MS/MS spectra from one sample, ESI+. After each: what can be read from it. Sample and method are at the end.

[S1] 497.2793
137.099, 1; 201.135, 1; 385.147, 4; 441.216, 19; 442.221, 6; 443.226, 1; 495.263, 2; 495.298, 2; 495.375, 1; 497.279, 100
Best ion formula, uncertain: C24H41N4O5S+. This scan alone may not settle the call. (p = 0.72). Observed at 607 s.
Structure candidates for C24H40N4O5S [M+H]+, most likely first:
  Cc1c(C)c(S(=O)(=O)NC(N)=NCCCC(N)C(=O)OC(C)(C)C)c(C)c2c1OC(C)(C)CC2 (35%)
  Cc1c(C)c(S(=O)(=O)NC(N)=NCCCCNC(=O)OC(C)(C)C)c(C)c2c1OC(C)(C)CC2 (4%)
  not listed (61%)
Fragment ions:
  201.135 C8H17N4O2+
  441.216 C20H33N4O5S+ loss of C4H8
  497.279 precursor

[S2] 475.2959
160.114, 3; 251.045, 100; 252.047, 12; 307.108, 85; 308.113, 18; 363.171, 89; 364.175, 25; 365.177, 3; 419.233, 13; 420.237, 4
C28H44O4P+; most likely C28H43O4P as [M+H]+. No structure assigned. (p = 0.89). Observed at 620 s.
Structure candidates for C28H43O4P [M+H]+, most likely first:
  bis(2,4-ditert-butylphenyl) hydrogen phosphate, CC(C)(C)c1ccc(OP(=O)(O)Oc2ccc(C(C)(C)C)cc2C(C)(C)C)c(C(C)(C)C)c1 (30%)
  bis(2,6-ditert-butylphenyl) hydrogen phosphate, CC(C)(C)c1cccc(C(C)(C)C)c1OP(=O)(O)Oc1c(C(C)(C)C)cccc1C(C)(C)C (7%)
  CC(C)(C)CC(C)(C)c1ccc(OP(=O)(O)Oc2ccc(C(C)(C)CC(C)(C)C)cc2)cc1 (4%)
  bis(3,5-ditert-butylphenyl) hydrogen phosphate, CC(C)(C)c1cc(OP(=O)(O)Oc2cc(C(C)(C)C)cc(C(C)(C)C)c2)cc(C(C)(C)C)c1 (3%)
  not listed (56%)
Fragment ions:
  251.045 C12H12O4P+
  307.108 C16H20O4P+
  363.171 C20H28O4P+
  419.233 C24H36O4P+ loss of C4H8

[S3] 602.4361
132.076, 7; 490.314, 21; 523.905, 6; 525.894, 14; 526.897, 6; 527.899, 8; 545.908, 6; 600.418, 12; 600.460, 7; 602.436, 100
Best ion formula, uncertain: C34H61NNaO6+. This scan alone may not settle the call. Observed at 621 s.

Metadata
Acquired on: impact
Run details: medium: SCFM1 artificial sputum medium; run type: medium control; time: 72 h; setting: static 24-well plate, 37 C
Data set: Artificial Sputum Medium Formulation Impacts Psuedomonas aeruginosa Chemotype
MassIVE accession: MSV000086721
